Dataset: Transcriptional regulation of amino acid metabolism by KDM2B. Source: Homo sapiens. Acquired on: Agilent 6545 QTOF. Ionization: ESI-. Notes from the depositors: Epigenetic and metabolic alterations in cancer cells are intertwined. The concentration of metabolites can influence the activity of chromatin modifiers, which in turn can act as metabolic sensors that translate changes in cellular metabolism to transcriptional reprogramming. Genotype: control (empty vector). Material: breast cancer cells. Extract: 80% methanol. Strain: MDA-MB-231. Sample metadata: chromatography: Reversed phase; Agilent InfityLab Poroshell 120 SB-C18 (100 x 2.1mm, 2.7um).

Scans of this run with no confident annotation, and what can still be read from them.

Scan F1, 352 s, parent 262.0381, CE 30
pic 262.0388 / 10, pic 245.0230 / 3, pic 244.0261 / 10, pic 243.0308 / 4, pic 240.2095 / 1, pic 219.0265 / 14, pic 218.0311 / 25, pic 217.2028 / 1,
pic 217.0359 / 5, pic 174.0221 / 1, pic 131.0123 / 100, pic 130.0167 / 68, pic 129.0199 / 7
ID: Reads as metal adduct ion. Estimated probability 0.60.

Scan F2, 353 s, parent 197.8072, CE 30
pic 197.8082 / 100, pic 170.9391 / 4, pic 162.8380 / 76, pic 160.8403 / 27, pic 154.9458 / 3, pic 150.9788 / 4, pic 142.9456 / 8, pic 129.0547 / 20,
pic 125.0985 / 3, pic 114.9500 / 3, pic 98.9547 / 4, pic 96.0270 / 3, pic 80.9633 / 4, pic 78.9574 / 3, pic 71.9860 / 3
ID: Reads as inorganic or metal-containing ion. Estimated probability 0.80.

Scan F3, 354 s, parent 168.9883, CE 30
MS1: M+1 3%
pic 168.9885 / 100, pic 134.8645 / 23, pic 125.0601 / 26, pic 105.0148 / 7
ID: Reads as inorganic or metal-containing ion. A better scan would help confirm this. Estimated probability 0.78.

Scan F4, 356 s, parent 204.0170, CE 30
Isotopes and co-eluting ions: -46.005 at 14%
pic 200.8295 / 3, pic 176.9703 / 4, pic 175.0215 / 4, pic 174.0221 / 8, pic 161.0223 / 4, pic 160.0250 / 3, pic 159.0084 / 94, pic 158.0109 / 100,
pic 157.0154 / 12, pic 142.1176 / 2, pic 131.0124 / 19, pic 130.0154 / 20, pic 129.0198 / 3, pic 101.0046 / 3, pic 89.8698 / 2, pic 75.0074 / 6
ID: Losses from the precursor: CH2O2 to 158.0109, C2H2O3 to 130.0154.

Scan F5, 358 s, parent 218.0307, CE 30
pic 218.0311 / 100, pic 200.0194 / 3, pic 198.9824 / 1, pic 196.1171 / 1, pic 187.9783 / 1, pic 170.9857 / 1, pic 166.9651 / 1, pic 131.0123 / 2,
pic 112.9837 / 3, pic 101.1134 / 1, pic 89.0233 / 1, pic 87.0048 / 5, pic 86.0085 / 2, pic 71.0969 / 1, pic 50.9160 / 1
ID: Probably not a sample metabolite as such: magnesium adduct ion, MgC9H8NO4-. Estimated probability 0.51.

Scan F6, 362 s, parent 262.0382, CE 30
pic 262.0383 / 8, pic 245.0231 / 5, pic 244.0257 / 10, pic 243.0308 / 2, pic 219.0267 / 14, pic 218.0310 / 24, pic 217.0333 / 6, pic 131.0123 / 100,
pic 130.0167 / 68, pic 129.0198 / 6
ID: Reads as metal adduct ion. Estimated probability 0.60.

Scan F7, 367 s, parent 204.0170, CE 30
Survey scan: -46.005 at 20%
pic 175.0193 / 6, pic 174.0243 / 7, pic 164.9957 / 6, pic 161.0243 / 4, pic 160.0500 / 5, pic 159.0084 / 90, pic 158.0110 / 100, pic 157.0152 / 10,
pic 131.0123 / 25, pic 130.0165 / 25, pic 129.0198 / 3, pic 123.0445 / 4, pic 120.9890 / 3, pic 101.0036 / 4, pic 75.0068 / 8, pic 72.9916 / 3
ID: Losses from the precursor: CH2O2 to 158.0110, C2H2O3 to 130.0165.

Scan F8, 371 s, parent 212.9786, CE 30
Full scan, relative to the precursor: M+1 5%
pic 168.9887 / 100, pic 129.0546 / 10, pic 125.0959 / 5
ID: Likely PFBA, O=C(O)C(F)(F)C(F)(F)C(F)(F)F (C4HF7O2, [M-H]-). A better scan would help confirm this. Estimated probability 0.89.
Candidates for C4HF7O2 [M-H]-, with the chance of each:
- PFBA, O=C(O)C(F)(F)C(F)(F)C(F)(F)F, p=0.89
- other, p=0.11
